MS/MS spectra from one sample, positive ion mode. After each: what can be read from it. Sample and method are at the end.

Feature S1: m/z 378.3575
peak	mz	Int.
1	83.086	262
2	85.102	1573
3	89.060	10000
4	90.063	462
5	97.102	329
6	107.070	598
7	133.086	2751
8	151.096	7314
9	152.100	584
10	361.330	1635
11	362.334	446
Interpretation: [M+NH4]+ of C21H44O4; a weak lead is 2-[2-(2-pentadecoxyethoxy)ethoxy]ethanol, CCCCCCCCCCCCCCCOCCOCCOCCO or something close to it. RT 6.2 min.
Candidates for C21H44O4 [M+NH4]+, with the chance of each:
2-[2-(2-pentadecoxyethoxy)ethoxy]ethanol, CCCCCCCCCCCCCCCOCCOCCOCCO: 0.66
something else: 0.34
Peaks:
361.330 C21H45O4+ (NH3 lost)
151.096 C6H15O4+
107.070 C4H11O3+
85.102 C6H13+

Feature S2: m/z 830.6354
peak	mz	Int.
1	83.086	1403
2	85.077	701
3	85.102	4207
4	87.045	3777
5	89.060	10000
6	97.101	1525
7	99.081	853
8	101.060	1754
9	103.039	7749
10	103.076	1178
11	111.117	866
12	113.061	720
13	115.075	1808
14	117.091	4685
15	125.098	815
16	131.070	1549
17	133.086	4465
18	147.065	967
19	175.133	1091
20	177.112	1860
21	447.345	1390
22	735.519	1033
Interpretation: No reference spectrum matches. Formula: undetermined. Fragments with one fitting formula: 131.070 C6H11O3+, 117.091 C6H13O2+, 115.075 C6H11O2+, 111.117 C8H15+, 103.076 C5H11O2+, 103.039 C4H7O3+, 101.060 C5H9O2+, 99.081 C6H11O+, 97.101 C7H13+, 89.060 C4H9O2+, 87.045 C4H7O2+, 85.102 C6H13+, 83.086 C6H11+. Commonly read as 89.060 (polyethylene glycol unit), though other structures fit. RT 6.2 min.

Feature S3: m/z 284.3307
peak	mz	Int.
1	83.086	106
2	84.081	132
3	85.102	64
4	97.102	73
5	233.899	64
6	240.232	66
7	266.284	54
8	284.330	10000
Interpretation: Composition C19H42N+; not identified further. RT 6.2 min.

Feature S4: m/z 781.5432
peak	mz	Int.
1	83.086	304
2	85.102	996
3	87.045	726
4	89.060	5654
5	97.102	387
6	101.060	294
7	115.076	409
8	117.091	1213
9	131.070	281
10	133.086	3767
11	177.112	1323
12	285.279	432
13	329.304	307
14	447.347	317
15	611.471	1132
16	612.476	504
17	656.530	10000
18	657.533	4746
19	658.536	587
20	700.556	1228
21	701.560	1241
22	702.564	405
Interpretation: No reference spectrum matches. Formula: undetermined. Fragments with one fitting formula: 117.091 C6H13O2+, 89.060 C4H9O2+, 87.045 C4H7O2+, 85.102 C6H13+. Commonly read as 89.060 (polyethylene glycol unit), though other structures fit. RT 6.1 min.

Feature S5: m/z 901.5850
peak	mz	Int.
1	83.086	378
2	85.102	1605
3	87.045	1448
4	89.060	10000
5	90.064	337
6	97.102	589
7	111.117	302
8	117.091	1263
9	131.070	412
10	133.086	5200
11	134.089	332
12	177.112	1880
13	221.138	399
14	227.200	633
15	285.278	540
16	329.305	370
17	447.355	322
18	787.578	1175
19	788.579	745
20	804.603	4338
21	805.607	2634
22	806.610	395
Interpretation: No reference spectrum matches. Formula: undetermined. Fragments with one fitting formula: 117.091 C6H13O2+, 97.102 C7H13+, 89.060 C4H9O2+, 87.045 C4H7O2+, 85.102 C6H13+. Commonly read as 89.060 (polyethylene glycol unit), though other structures fit. RT 6.1 min.

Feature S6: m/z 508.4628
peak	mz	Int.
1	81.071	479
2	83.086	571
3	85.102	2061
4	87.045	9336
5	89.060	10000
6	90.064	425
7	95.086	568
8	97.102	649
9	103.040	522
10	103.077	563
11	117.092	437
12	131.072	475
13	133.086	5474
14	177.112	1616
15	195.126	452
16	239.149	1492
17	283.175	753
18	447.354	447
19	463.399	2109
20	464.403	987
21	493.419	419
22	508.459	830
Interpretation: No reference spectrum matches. Formula: undetermined. Fragments with one fitting formula: 97.102 C7H13+, 95.086 C7H11+, 89.060 C4H9O2+, 87.045 C4H7O2+, 85.102 C6H13+, 83.086 C6H11+. Commonly read as 89.060 (polyethylene glycol unit), though other structures fit. RT 6.0 min.

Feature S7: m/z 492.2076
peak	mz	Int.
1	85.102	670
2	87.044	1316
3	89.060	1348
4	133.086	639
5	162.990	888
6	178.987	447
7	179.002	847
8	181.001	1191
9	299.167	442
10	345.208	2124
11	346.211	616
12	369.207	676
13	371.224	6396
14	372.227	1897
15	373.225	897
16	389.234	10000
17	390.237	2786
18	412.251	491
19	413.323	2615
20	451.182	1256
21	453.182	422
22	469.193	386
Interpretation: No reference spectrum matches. Formula: undetermined. Fragments with one fitting formula: 89.060 C4H9O2+, 87.044 C4H7O2+, 85.102 C6H13+. RT 6.1 min.

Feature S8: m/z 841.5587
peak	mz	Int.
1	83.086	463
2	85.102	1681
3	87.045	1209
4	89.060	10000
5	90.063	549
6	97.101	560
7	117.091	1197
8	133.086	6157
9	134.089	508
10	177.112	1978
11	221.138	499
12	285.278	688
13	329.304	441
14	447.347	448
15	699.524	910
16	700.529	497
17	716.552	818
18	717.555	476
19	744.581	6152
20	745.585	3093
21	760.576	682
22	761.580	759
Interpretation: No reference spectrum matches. Formula: undetermined. Fragments with one fitting formula: 117.091 C6H13O2+, 97.101 C7H13+, 89.060 C4H9O2+, 87.045 C4H7O2+, 85.102 C6H13+. Commonly read as 89.060 (polyethylene glycol unit), though other structures fit. RT 6.1 min.

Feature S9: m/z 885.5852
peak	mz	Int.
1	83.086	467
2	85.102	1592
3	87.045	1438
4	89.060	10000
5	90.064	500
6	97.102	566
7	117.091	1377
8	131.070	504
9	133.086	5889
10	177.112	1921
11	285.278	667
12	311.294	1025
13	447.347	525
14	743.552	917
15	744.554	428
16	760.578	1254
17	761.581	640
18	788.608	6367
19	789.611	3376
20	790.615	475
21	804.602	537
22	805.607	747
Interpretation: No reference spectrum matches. Formula: undetermined. Fragments with one fitting formula: 131.070 C6H11O3+, 117.091 C6H13O2+, 97.102 C7H13+, 89.060 C4H9O2+, 87.045 C4H7O2+, 85.102 C6H13+. Commonly read as 89.060 (polyethylene glycol unit), though other structures fit. RT 6.1 min.

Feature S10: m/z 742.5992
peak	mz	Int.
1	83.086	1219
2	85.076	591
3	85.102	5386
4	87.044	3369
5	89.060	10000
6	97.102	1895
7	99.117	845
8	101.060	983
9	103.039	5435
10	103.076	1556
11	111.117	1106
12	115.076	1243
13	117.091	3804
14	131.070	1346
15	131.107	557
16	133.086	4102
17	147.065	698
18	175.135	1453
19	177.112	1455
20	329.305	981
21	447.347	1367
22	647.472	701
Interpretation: Ion formula probably C39H84NO11+. This scan alone may not settle the call. RT 6.2 min.
Peaks:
329.305 C20H41O3+
175.135 C12H17N+•
147.065 C6H11O4+
131.107 C7H15O2+
131.070 C6H11O3+
117.091 C6H13O2+
115.076 C6H11O2+
111.117 C8H15+
103.076 C5H11O2+
103.039 C4H7O3+
101.060 C5H9O2+
99.117 C7H15+
97.102 C7H13+
87.044 C4H7O2+
85.102 C6H13+
83.086 C6H11+

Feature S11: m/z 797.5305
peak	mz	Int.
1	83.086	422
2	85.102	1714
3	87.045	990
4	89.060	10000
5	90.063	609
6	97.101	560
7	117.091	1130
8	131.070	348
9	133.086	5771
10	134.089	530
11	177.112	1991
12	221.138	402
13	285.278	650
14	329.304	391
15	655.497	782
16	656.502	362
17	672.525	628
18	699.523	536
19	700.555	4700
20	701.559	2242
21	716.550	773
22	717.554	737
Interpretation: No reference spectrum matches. Formula: undetermined. Fragments with one fitting formula: 117.091 C6H13O2+, 97.101 C7H13+, 89.060 C4H9O2+, 87.045 C4H7O2+, 85.102 C6H13+. Commonly read as 89.060 (polyethylene glycol unit), though other structures fit. RT 6.1 min.

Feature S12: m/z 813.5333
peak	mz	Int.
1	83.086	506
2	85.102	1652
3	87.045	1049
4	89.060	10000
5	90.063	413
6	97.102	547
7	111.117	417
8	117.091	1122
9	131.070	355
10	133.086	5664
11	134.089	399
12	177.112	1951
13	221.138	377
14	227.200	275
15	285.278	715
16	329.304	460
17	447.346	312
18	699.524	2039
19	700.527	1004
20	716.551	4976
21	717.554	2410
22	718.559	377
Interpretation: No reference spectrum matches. Formula: undetermined. Fragments with one fitting formula: 117.091 C6H13O2+, 97.102 C7H13+, 89.060 C4H9O2+, 87.045 C4H7O2+, 85.102 C6H13+, 83.086 C6H11+. Commonly read as 89.060 (polyethylene glycol unit), though other structures fit. RT 6.1 min.

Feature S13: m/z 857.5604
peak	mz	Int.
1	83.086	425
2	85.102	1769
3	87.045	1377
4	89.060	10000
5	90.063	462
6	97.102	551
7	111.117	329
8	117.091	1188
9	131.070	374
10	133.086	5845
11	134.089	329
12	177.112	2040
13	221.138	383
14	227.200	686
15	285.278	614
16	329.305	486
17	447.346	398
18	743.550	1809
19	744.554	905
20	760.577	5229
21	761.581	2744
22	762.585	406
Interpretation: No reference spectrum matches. Formula: undetermined. Fragments with one fitting formula: 117.091 C6H13O2+, 97.102 C7H13+, 89.060 C4H9O2+, 87.045 C4H7O2+, 85.102 C6H13+. Commonly read as 89.060 (polyethylene glycol unit), though other structures fit. RT 6.1 min.

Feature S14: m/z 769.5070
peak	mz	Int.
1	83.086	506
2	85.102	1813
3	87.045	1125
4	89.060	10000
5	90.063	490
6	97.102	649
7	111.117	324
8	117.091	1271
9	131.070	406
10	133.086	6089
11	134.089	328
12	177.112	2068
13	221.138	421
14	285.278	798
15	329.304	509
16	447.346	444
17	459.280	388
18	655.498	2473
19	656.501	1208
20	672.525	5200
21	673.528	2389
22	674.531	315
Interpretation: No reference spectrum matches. Formula: undetermined. Fragments with one fitting formula: 117.091 C6H13O2+, 97.102 C7H13+, 89.060 C4H9O2+, 87.045 C4H7O2+, 85.102 C6H13+, 83.086 C6H11+. Commonly read as 89.060 (polyethylene glycol unit), though other structures fit. RT 6.1 min.

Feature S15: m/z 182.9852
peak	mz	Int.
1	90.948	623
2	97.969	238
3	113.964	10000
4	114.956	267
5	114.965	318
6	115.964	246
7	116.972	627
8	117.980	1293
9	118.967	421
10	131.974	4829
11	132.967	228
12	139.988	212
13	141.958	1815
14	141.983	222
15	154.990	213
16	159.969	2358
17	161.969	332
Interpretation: Reads as inorganic or metal-containing ion. RT 6.2 min.

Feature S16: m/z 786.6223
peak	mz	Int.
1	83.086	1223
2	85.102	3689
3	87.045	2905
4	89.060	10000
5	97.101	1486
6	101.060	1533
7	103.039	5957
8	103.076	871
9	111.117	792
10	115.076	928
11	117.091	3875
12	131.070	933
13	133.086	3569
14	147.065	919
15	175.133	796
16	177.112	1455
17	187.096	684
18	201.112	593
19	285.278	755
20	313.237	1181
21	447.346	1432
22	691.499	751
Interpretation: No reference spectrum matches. Formula: undetermined. Fragments with one fitting formula: 131.070 C6H11O3+, 117.091 C6H13O2+, 115.076 C6H11O2+, 111.117 C8H15+, 103.076 C5H11O2+, 103.039 C4H7O3+, 101.060 C5H9O2+, 97.101 C7H13+, 89.060 C4H9O2+, 87.045 C4H7O2+, 85.102 C6H13+, 83.086 C6H11+. Commonly read as 89.060 (polyethylene glycol unit), though other structures fit. RT 6.2 min.

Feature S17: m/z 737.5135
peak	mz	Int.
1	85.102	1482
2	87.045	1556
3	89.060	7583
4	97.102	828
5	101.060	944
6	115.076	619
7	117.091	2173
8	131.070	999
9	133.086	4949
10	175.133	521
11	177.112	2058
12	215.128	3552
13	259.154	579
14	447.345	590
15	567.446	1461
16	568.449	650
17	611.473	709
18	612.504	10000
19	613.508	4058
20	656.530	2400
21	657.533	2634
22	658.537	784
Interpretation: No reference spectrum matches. Formula: undetermined. Fragments with one fitting formula: 131.070 C6H11O3+, 117.091 C6H13O2+, 115.076 C6H11O2+, 101.060 C5H9O2+, 97.102 C7H13+, 89.060 C4H9O2+, 87.045 C4H7O2+, 85.102 C6H13+. Commonly read as 89.060 (polyethylene glycol unit), though other structures fit. RT 6.1 min.

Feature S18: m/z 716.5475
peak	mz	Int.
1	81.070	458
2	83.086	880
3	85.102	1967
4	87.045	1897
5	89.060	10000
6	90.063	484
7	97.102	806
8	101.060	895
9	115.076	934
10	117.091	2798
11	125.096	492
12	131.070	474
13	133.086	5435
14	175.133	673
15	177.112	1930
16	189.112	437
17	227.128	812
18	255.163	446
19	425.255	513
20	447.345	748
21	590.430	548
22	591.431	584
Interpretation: [M+NH4]+ of C36H74O12; a weak lead is CCCCCCCCCCCCCCOCCOCCOCCOCCOCCOCCOCCOCCOCCOCCOCCO or something close to it. RT 6.1 min.
Candidates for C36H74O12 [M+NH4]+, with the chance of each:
CCCCCCCCCCCCCCOCCOCCOCCOCCOCCOCCOCCOCCOCCOCCOCCO: 0.66
something else: 0.34
Peaks:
227.128 C12H19O4+
189.112 C9H17O4+
177.112 C8H17O4+
175.133 C9H19O3+
131.070 C6H11O3+
117.091 C6H13O2+
115.076 C6H11O2+
101.060 C5H9O2+
97.102 C7H13+
89.060 C4H9O2+
87.045 C4H7O2+
85.102 C6H13+
83.086 C6H11+
81.070 C6H9+

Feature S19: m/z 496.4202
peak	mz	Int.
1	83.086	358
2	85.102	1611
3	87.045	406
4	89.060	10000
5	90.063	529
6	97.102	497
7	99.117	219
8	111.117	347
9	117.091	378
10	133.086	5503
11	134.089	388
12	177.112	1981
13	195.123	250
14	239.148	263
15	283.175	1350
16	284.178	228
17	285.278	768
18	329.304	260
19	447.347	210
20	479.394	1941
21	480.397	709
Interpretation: [M+NH4]+ of C26H54O7; a weak lead is 3,6,9,12,15,18-Hexaoxadotriacontan-1-ol, CCCCCCCCCCCCCCOCCOCCOCCOCCOCCOCCO or something close to it. Likely class: Organooxygen compounds. RT 6.1 min.
Candidates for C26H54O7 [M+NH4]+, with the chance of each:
3,6,9,12,15,18-Hexaoxadotriacontan-1-ol, CCCCCCCCCCCCCCOCCOCCOCCOCCOCCOCCO: 0.59
something else: 0.41
Peaks:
479.394 C26H55O7+ (NH3 lost)
283.175 C12H27O7+
97.102 C7H13+
87.045 C4H7O2+
85.102 C6H13+

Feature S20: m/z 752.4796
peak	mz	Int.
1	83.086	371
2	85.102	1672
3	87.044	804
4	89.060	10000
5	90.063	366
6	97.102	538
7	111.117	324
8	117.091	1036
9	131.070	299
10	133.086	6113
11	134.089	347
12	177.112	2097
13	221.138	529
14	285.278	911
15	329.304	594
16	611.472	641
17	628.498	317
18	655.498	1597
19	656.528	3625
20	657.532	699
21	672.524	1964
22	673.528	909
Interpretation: [M+NH4]+ of C34H70O14S; a weak lead is CCCCCCCCCCCCCCOCCOCCOCCOCCOCCOCCOCCOCCOCCOCCOS(=O)(=O)O or something close to it. RT 6.1 min.
Candidates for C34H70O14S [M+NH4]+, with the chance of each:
CCCCCCCCCCCCCCOCCOCCOCCOCCOCCOCCOCCOCCOCCOCCOS(=O)(=O)O: 0.55
something else: 0.45
Peaks:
655.498 C34H71O11+ (H3NO3S lost)
611.472 C32H67O10+
329.304 C20H41O3+
285.278 C18H37O2+
221.138 C10H21O5+
177.112 C8H17O4+
117.091 C6H13O2+
97.102 C7H13+
89.060 C4H9O2+
87.044 C4H7O2+
85.102 C6H13+

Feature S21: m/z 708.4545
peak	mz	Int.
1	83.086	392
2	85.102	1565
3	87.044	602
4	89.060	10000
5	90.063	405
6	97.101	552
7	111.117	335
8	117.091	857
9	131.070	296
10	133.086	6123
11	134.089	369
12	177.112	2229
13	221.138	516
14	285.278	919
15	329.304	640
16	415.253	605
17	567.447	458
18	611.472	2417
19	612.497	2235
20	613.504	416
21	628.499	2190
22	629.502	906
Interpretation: C32H70NO13S+; most likely C32H66O13S as [M+NH4]+. No structure assigned. Likely class: Organic sulfuric acids and derivatives. RT 6.1 min.
Candidates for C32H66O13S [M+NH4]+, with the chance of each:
CCCCCCCCCCCCCCOCCOCCOCCOCCOCCOCCOCCOCCOCCOS(=O)(=O)O: 0.50
something else: 0.50
Peaks:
611.472 C32H67O10+ (H3NO3S lost)
567.447 C30H63O9+
415.253 C18H39O10+
329.304 C20H41O3+
285.278 C18H37O2+
221.138 C10H21O5+
177.112 C8H17O4+
117.091 C6H13O2+
97.101 C7H13+
89.060 C4H9O2+
87.044 C4H7O2+
85.102 C6H13+

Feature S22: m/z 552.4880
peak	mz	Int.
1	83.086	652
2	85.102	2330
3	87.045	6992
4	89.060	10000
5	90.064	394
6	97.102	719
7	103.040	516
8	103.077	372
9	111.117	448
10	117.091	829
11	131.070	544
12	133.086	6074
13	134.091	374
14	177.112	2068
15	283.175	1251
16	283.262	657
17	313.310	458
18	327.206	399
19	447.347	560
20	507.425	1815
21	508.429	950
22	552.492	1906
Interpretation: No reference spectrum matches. Formula: undetermined. Fragments with one fitting formula: 117.091 C6H13O2+, 97.102 C7H13+, 89.060 C4H9O2+, 87.045 C4H7O2+, 85.102 C6H13+, 83.086 C6H11+. Commonly read as 89.060 (polyethylene glycol unit), though other structures fit. RT 6.0 min.

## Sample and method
Listed for the study as a whole: Homo sapiens, environmental samples
MS platform: Orbitrap (Q-Exactive)
Study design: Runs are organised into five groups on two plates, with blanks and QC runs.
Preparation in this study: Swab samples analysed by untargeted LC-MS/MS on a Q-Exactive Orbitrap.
Material: swab
Accession: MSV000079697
